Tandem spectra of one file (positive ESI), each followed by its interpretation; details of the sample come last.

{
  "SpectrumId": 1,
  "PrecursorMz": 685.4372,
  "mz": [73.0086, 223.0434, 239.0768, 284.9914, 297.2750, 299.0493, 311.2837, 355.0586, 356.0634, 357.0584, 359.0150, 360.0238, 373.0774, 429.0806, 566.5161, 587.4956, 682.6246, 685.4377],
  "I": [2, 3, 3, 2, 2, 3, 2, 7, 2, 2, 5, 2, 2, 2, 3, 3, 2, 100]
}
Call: The ion is C42H63NaO4P+. This ion alone may not settle the call. tR 428 s.

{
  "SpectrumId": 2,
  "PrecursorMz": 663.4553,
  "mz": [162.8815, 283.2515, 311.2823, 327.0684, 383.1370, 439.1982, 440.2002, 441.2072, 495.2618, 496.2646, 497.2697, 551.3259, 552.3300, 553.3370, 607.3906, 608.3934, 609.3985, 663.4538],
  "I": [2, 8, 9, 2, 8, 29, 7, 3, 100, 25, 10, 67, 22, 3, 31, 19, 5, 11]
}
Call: The ion is C42H64O4P+. A better scan would help confirm this. tR 445 s.

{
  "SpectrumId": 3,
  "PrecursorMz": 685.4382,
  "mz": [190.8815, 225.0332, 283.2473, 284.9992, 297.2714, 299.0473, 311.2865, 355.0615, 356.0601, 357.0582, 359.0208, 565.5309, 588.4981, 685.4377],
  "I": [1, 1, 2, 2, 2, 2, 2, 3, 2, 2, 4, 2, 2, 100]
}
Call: Ion formula probably C37H67O7P2+. A better scan would help confirm this. tR 431 s.

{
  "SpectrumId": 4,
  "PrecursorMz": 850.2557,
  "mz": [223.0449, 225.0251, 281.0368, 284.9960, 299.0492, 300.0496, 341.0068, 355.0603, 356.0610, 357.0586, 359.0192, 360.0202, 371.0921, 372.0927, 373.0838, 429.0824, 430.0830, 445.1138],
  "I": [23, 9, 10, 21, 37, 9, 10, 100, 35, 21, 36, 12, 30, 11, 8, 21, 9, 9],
  "annotation": ["C7H11O8+", "C6H9O9+", "C8H11NO10+•", "C6H7NO12+•", "", "", "", "", "", "", "", "", "C23H15O5+", "", "", "C21H17O10+", "", "C22H21O10+"]
}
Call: Ion formula probably C42H44NO18+. This ion alone may not settle the call. tR 455 s.

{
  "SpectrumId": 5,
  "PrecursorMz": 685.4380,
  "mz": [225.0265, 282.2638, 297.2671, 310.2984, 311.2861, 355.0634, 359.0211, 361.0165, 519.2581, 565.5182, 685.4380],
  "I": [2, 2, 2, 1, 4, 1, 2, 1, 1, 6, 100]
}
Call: Ion formula probably C37H67O7P2+. A better scan would help confirm this. tR 433 s.

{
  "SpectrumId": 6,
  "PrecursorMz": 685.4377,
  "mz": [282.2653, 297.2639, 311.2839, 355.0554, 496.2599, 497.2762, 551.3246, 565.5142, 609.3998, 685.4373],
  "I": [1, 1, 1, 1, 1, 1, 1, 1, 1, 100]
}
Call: Ion formula probably C37H67O7P2+. A better scan would help confirm this. tR 438 s.

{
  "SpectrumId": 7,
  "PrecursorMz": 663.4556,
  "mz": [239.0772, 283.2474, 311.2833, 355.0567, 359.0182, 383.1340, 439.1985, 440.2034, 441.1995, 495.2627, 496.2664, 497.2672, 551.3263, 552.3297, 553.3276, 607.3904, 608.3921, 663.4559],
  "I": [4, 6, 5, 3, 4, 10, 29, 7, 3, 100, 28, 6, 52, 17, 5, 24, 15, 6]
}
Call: The ion is C42H64O4P+. A better scan would help confirm this. tR 447 s.

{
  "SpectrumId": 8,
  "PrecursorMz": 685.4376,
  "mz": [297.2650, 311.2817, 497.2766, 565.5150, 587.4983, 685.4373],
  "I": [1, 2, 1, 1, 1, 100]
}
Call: Ion formula probably C37H67O7P2+. A better scan would help confirm this. tR 442 s.

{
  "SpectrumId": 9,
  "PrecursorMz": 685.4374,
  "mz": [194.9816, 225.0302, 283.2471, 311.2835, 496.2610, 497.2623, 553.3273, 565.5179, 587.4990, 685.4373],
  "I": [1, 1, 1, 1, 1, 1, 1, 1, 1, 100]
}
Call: The ion is C42H63NaO4P+. This ion alone may not settle the call. tR 439 s.

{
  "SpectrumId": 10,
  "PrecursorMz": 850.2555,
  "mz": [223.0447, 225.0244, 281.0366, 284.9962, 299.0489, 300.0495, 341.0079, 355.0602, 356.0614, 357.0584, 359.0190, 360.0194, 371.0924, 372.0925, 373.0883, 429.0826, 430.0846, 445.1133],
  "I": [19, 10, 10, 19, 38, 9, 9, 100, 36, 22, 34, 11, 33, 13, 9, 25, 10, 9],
  "annotation": ["C7H11O8+", "C6H9O9+", "", "C6H7NO12+•", "", "", "", "", "", "", "", "", "C23H15O5+", "C15H18NO10+", "", "C21H17O10+", "", "C22H21O10+"]
}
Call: Ion formula probably C42H44NO18+. This ion alone may not settle the call. tR 452 s.

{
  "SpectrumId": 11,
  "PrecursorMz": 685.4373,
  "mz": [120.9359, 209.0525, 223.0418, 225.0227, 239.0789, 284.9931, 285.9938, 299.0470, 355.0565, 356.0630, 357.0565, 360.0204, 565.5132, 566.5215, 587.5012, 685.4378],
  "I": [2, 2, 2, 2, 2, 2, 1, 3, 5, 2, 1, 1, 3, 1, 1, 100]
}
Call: The ion is C42H63NaO4P+. This ion alone may not settle the call. tR 429 s.

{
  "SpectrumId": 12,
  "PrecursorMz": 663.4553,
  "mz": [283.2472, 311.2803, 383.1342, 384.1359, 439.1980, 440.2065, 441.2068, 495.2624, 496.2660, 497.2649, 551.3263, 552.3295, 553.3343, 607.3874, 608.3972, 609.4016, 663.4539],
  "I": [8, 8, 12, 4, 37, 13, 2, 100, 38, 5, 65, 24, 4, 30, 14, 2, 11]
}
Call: The ion is C42H64O4P+. A better scan would help confirm this. tR 443 s.

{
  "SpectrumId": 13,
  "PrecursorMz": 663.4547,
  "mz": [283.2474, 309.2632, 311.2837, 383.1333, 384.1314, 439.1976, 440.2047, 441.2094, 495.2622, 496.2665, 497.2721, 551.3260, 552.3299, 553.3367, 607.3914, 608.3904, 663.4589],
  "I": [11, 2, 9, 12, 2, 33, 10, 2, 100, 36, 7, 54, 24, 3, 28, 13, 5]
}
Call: The ion is C42H64O4P+. A better scan would help confirm this. tR 444 s.

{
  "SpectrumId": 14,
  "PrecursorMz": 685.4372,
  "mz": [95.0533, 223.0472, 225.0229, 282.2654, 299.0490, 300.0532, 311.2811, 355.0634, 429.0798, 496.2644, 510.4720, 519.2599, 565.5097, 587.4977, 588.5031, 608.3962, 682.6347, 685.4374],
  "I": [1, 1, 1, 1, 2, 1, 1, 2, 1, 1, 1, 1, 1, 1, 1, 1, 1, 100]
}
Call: The ion is C42H63NaO4P+. This ion alone may not settle the call. tR 443 s.

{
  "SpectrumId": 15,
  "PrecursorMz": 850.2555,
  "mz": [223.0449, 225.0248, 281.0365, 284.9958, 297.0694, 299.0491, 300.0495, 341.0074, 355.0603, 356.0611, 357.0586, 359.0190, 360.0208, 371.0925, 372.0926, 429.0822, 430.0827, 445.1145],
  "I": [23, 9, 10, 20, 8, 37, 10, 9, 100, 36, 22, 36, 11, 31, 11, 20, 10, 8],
  "annotation": ["C7H11O8+", "C6H9O9+", "", "C6H7NO12+•", "", "", "C15H10NO6+", "", "", "", "", "", "", "C23H15O5+", "C15H18NO10+", "C21H17O10+", "C13H20NO15+", ""]
}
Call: Ion formula probably C42H44NO18+. This ion alone may not settle the call. tR 453 s.

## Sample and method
Mass spectrometer: impact HD
Run type: pooled QC
Study: Human Skin Microbiome Isolates
